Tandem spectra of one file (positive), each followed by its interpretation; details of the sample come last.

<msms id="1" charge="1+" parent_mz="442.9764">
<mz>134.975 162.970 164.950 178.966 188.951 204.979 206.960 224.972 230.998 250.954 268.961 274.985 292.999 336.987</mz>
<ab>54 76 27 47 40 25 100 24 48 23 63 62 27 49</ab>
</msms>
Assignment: Reads as inorganic or metal-containing ion. (p = 0.80). tR 1.2 min. Energy setting: 32.

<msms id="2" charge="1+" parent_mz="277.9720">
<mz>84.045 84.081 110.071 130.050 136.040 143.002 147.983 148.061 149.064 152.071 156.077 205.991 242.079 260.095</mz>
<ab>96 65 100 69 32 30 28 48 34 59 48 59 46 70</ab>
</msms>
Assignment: Reads as inorganic or metal-containing ion. A better scan would help confirm this. (p = 0.78) The spectrum may be mixed. tR 1.2 min. Energy setting: 32.

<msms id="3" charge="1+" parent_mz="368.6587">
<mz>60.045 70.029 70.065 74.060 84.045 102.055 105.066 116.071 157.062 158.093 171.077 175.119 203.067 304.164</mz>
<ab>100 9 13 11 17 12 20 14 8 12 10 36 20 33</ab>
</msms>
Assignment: Reads as multiply charged ion. This ion alone may not settle the call. (p = 0.90). tR 1.2 min. Energy setting: 32.

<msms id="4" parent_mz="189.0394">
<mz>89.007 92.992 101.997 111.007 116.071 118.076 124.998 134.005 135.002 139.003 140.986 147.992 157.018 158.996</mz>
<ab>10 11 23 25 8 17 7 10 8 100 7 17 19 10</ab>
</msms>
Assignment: Likely formula C7H8O6 ([M+H]+, ion C7H9O6+). (p = 0.82). tR 1.2 min. Energy setting: 32.
Peak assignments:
- 111.007 C5H3O3+ loss of C2H6O3

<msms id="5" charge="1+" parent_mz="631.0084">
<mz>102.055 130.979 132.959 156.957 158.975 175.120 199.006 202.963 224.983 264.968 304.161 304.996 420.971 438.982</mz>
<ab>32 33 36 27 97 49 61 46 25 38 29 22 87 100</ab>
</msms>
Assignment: Reads as inorganic or metal-containing ion. (p = 0.65). tR 1.3 min. Energy setting: 32.

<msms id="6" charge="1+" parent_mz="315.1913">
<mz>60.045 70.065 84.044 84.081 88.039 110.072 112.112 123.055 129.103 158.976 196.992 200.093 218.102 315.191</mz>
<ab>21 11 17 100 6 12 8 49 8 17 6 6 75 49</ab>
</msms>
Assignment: Fragments with one fitting formula: 123.055 C6H7N2O+, 112.112 C7H14N+, 88.039 C3H6NO2+, 84.081 C5H10N+, 84.044 C4H6NO+, 70.065 C4H8N+, 60.045 C2H6NO+. Commonly read as 84.081 (lysine or pipecolate immonium), 84.044 (glutamate or glutamine fragment), though other structures fit. The spectrum may be mixed. tR 1.3 min. Energy setting: 32.

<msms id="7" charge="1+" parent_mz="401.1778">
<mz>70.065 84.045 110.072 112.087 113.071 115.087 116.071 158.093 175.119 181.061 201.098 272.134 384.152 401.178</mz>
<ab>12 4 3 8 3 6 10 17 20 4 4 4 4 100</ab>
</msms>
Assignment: Tentatively NC(N)=NCCCC(NC(=O)C(CC(=O)O)NC(=O)C1CCC(=O)N1)C(=O)O or a related isomer (C15H24N6O7, [M+H]+). (p = 0.51). tR 1.3 min. Energy setting: 32.
Peak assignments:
- 70.065 C4H8N+
- 84.045 C4H6NO+
- 112.087 C5H10N3+
- 113.071 C5H9N2O+
- 115.087 C5H11N2O+
- 116.071 C5H10NO2+
- 158.093 C6H12N3O2+
- 175.119 C6H15N4O2+
- 181.061 C8H9N2O3+
- 201.098 C7H13N4O3+
- 384.152 C15H22N5O7+ loss of NH3
- 401.178 C15H25N6O7+ precursor
Candidates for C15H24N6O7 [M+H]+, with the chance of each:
- NC(N)=NCCCC(NC(=O)C(CC(=O)O)NC(=O)C1CCC(=O)N1)C(=O)O: 28%
- NC(N)=NCCCC(NC(=O)CC(NC(=O)C1CCC(=O)N1)C(=O)O)C(=O)O (in silico): 5%
- not listed: 67%

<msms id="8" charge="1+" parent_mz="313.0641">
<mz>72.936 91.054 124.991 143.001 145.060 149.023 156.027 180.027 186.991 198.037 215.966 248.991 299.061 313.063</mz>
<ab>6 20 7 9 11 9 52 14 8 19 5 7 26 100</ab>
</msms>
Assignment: Fragments with one fitting formula: 149.023 C8H5O3+, 145.060 C5H9N2O3+, 91.054 C7H7+. Commonly read as 149.023 (phthalate), 91.054 (benzyl or tropylium), though other structures fit. tR 1.3 min. Energy setting: 32.

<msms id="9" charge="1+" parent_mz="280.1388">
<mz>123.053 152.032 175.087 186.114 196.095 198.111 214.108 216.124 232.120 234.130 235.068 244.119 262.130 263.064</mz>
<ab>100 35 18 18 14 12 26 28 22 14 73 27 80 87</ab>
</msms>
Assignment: Likely formula C11H21NO7 ([M+H]+, ion C11H22NO7+). The spectrum may be mixed. tR 1.3 min. Energy setting: 32.

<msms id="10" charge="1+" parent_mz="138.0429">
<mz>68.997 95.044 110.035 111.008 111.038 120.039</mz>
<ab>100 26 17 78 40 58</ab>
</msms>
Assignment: Fragments with one fitting formula: 110.035 C4H4N3O+. The spectrum may be mixed. tR 1.3 min. Energy setting: 32.

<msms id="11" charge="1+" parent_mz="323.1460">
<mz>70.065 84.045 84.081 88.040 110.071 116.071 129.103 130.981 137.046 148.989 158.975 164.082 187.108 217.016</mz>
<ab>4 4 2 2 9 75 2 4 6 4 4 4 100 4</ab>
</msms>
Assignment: Best ion formula, uncertain: C13H19N6O4+. This ion alone may not settle the call. (p = 0.72). tR 1.3 min. Energy setting: 32.
Peak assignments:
- 84.045 C4H6NO+
- 110.071 C5H8N3+
- 116.071 C5H10NO2+
- 137.046 C5H5N4O+
- 187.108 C8H15N2O3+

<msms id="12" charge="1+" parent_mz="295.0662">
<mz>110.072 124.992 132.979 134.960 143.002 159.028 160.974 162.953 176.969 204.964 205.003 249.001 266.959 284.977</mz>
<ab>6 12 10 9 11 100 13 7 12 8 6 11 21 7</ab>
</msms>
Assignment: Best ion formula, uncertain: C10H8N8NaO2+. A better scan would help confirm this. (p = 0.85). tR 1.3 min. Energy setting: 32.
Peak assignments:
- 159.028 C5H4N4NaO+

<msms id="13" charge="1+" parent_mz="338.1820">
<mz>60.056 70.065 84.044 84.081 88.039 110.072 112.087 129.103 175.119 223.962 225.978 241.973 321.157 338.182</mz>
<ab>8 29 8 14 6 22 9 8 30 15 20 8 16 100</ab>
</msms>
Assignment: Tentatively Arginyltyrosine, N=C(N)NCCCC(N)C(=O)NC(Cc1ccc(O)cc1)C(=O)O or a related isomer (C15H23N5O4, [M+H]+). Class: Carboxylic acids and derivatives. (p = 0.51). tR 1.3 min. Energy setting: 32.
Peak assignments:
- 70.065 C4H8N+
- 84.044 C4H6NO+
- 84.081 C5H10N+
- 88.039 C3H6NO2+
- 110.072 C5H8N3+
- 112.087 C5H10N3+
- 129.103 C6H13N2O+
- 175.119 C6H15N4O2+
- 321.157 C15H21N4O4+ loss of NH3
- 338.182 C15H24N5O4+ precursor
Candidates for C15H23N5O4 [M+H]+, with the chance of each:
- Arginyltyrosine, N=C(N)NCCCC(N)C(=O)NC(Cc1ccc(O)cc1)C(=O)O: 32%
- Kyotorphin, N=C(N)NCCCC(NC(=O)C(N)Cc1ccc(O)cc1)C(=O)O: 11%
- not listed: 57%

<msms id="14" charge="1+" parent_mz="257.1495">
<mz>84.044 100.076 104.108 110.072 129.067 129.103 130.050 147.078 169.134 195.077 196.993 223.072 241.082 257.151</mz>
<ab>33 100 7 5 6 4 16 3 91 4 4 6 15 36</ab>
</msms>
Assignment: Best ion formula, uncertain: C12H21N2O4+. The call may need more than this one scan. (p = 0.80). tR 1.3 min. Energy setting: 32.
Peak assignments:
- 84.044 C4H6NO+
- 100.076 C5H10NO+
- 104.108 C5H14NO+
- 130.050 C5H8NO3+
- 169.134 C9H17N2O+ loss of C3H4O3
- 257.151 C12H21N2O4+ precursor

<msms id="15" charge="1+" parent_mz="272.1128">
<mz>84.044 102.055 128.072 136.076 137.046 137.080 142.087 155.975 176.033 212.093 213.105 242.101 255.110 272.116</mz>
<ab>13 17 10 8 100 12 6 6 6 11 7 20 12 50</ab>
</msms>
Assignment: Losses from the precursor: C2H4O2 to 212.093. Fragments with one fitting formula: 137.046 C5H5N4O+, 136.076 C8H10NO+, 102.055 C4H8NO2+, 84.044 C4H6NO+. tR 1.3 min. Energy setting: 32.

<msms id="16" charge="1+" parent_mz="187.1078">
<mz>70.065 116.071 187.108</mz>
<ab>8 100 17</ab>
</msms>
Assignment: [M+H]+ of C8H14N2O3; probably Alanyl-proline, CC(N)C(=O)N1CCCC1C(=O)O or a near isomer. Class: Carboxylic acids and derivatives. (p = 0.74). tR 1.3 min. Energy setting: 32.
Peak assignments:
- 70.065 C4H8N+
- 116.071 C5H10NO2+ loss of C3H5NO
- 187.108 C8H15N2O3+ precursor
Candidates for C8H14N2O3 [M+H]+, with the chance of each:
- Alanyl-proline, CC(N)C(=O)N1CCCC1C(=O)O: 74%
- not listed: 26%

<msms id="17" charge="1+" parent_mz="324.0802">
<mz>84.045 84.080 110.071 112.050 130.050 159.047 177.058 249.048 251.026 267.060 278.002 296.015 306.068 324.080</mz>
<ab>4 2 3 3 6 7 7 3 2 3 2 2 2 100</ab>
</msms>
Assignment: Composition C11H15N3NaO7+; not identified further. This ion alone may not settle the call. tR 1.3 min. Energy setting: 32.

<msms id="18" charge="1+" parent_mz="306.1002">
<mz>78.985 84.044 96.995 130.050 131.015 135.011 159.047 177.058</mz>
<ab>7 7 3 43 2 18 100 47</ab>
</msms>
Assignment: Losses from the precursor: C5H7NO3 to 177.058. Candidate ion formulas, none certain: C12H20NO6S+ 0.88. The first would be C12H19NO6S as [M+H]+. If C12H20NO6S+: peaks explained: 177.058 C7H13O3S+, 159.047 C7H11O2S+, 135.011 C4H7O3S+, 130.050 C5H8NO3+, 84.044 C4H6NO+, 78.985 CH3O2S+. tR 1.3 min. Energy setting: 32.

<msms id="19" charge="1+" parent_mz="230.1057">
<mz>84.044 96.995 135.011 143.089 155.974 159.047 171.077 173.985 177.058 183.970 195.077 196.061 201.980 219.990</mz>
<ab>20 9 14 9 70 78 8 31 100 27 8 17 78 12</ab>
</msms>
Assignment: Fragments with one fitting formula: 84.044 C4H6NO+. Commonly read as 84.044 (glutamate or glutamine fragment), though other structures fit. tR 1.4 min. Energy setting: 32.

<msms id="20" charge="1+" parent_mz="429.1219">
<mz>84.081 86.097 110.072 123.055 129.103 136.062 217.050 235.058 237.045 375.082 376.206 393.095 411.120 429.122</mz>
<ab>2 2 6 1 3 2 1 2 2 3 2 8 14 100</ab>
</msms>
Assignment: Fragments with one fitting formula: 136.062 C5H6N5+, 123.055 C6H7N2O+, 110.072 C5H8N3+, 86.097 C5H12N+, 84.081 C5H10N+. Commonly read as 110.072 (histidine immonium), 84.081 (lysine or pipecolate immonium), though other structures fit. tR 1.4 min. Energy setting: 32.

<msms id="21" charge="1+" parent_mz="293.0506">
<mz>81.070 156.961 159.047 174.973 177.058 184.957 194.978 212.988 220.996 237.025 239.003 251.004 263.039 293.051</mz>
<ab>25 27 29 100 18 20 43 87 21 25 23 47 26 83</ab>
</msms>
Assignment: [2M+H]+ of C5H6O5; best candidate, uncertain: Acetonedicarboxylic acid, O=C(O)CC(=O)CC(=O)O. This ion alone may not settle the call. (p = 0.58). tR 1.4 min. Energy setting: 32.
Peak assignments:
- 81.070 C6H9+
- 156.961 CHO9+
- 174.973 CH3O10+
- 184.957 C2HO10+
- 194.978 C4H3O9+ loss of C6H10O
- 212.988 C4H5O10+ loss of C6H8
- 237.025 C7H9O9+ loss of C3H4O
- 239.003 C6H7O10+ loss of C4H6
- 251.004 C7H7O10+ loss of C3H6
- 263.039 C9H11O9+ loss of CH2O
- 293.051 C10H13O10+ precursor

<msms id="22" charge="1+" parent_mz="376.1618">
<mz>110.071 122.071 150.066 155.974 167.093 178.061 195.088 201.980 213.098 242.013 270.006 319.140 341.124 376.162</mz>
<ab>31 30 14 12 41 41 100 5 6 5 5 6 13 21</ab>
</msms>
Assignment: Tentatively NCC(=O)NC(Cc1cnc[nH]1)C(=O)NC(Cc1ccc(O)cc1)C(=O)O or a related isomer (C17H21N5O5, [M+H]+). Class: Polypeptides. (p = 0.52). tR 1.4 min. Energy setting: 32.
Peak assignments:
- 110.071 C5H8N3+
- 122.071 C6H8N3+
- 150.066 C7H8N3O+
- 167.093 C7H11N4O+
- 178.061 C8H8N3O2+
- 195.088 C8H11N4O2+
- 213.098 C8H13N4O3+
- 319.140 C15H19N4O4+ loss of C2H3NO
- 341.124 C17H17N4O4+ loss of H2O + NH3
- 376.162 C17H22N5O5+ precursor
Candidates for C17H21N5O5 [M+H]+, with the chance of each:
- NCC(=O)NC(Cc1cnc[nH]1)C(=O)NC(Cc1ccc(O)cc1)C(=O)O: 21%
- not listed: 79%

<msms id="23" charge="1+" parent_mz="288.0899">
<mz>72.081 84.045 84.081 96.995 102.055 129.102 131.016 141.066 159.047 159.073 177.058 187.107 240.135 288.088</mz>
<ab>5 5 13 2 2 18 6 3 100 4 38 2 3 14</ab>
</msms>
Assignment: Losses from the precursor: C5H7NO3 to 159.047. Fragments with one fitting formula: 84.081 C5H10N+. Candidate ion formulas, none certain: C12H18NO5S+ 0.44. The spectrum may be mixed. tR 1.4 min. Energy setting: 32.

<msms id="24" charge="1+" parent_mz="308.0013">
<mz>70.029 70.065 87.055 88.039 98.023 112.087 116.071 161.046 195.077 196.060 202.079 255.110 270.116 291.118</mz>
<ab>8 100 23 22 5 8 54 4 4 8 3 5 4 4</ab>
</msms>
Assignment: Fragments with one fitting formula: 88.039 C3H6NO2+, 87.055 C3H7N2O+, 70.065 C4H8N+, 70.029 C3H4NO+. Commonly read as 70.065 (proline immonium), though other structures fit. The spectrum may be mixed. tR 1.4 min. Energy setting: 32.

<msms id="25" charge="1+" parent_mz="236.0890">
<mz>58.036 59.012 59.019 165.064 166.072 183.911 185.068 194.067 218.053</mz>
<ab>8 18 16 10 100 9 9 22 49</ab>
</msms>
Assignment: Fragments with one fitting formula: 166.072 C6H8N5O+, 59.012 C2H3O2+. The spectrum may be mixed. tR 1.4 min. Energy setting: 32.

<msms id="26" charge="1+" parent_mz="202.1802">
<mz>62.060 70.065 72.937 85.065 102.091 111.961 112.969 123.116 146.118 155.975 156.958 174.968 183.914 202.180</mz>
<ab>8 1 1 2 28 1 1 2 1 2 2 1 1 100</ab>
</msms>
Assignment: Likely 4-Hydroxy-1-(2-hydroxyethyl)-2,2,6,6-tetramethylpiperidine, CC1(C)CC(O)CC(C)(C)N1CCO (C11H23NO2, [M+H]+). Class: Piperidines. (p = 0.77). tR 1.4 min. Energy setting: 32.
Peak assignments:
- 62.060 C2H8NO+
- 85.065 C5H9O+
- 102.091 C5H12NO+
- 123.116 C9H15+ loss of C2H9NO2
- 146.118 C7H16NO2+ loss of C4H8
- 202.180 C11H24NO2+ precursor
Candidates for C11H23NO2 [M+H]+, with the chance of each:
- 4-Hydroxy-1-(2-hydroxyethyl)-2,2,6,6-tetramethylpiperidine, CC1(C)CC(O)CC(C)(C)N1CCO: 77%
- 1-(2-hydroxyethyl)-2,2,5,6-tetramethylpiperidin-4-ol, CC1C(O)CC(C)(C)N(CCO)C1C: 4%
- 1-(2-hydroxyethyl)-2,2,5,5-tetramethylpiperidin-4-ol, CC1(C)CN(CCO)C(C)(C)CC1O: 4%
- not listed: 15%

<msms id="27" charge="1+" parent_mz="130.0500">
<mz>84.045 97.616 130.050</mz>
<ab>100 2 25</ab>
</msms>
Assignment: Composition C5H8NO3+; not identified further. A better scan would help confirm this. (p = 0.98). tR 1.5 min. Energy setting: 32.
Peak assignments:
- 84.045 C4H6NO+ loss of CH2O2
- 130.050 C5H8NO3+ precursor
Candidates, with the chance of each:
- Pyroglutamic acid, O=C1CCC(C(=O)O)N1 as [M+H]+: 22%
- glutamic acid, NC(CCC(=O)O)C(=O)O as [M+H-H2O]+: 6%
- 4-hydroxy-2,3-dihydro-1H-pyrrole-2-carboxylic acid, O=C(O)C1CC(O)=CN1 as [M+H]+: 5%
- 3,4-dihydro-2H-1,4-oxazine-3-carboxylic acid, O=C(O)C1COC=CN1 as [M+H]+: 4%
- not listed: 63%

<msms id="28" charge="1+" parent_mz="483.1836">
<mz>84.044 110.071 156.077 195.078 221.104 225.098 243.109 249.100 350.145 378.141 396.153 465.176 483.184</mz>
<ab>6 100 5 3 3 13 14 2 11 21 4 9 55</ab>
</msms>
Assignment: Fragments with one fitting formula: 156.077 C6H10N3O2+, 110.071 C5H8N3+, 84.044 C4H6NO+. Commonly read as 110.071 (histidine immonium), though other structures fit. tR 1.5 min. Energy setting: 32.

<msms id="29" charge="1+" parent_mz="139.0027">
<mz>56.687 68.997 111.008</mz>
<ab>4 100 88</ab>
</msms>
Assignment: Composition C6H3O4+; not identified further. (p = 1.00). tR 1.5 min. Energy setting: 32.
Peak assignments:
- 68.997 C3HO2+ loss of C3H2O2
- 111.008 C5H3O3+ loss of CO
Candidates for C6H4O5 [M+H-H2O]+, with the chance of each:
- 2-hydroxy-6-oxopyran-4-carboxylic acid, O=C(O)c1cc(O)oc(=O)c1: 5%
- 4-hydroxy-6-oxopyran-3-carboxylic acid, O=C(O)c1coc(=O)cc1O: 5%
- 4-hydroxy-6-oxopyran-2-carboxylic acid, O=C(O)c1cc(O)cc(=O)o1: 4%
- not listed: 86%

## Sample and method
Instrument: Thermo Q Exactive HF-X Orbitrap
Run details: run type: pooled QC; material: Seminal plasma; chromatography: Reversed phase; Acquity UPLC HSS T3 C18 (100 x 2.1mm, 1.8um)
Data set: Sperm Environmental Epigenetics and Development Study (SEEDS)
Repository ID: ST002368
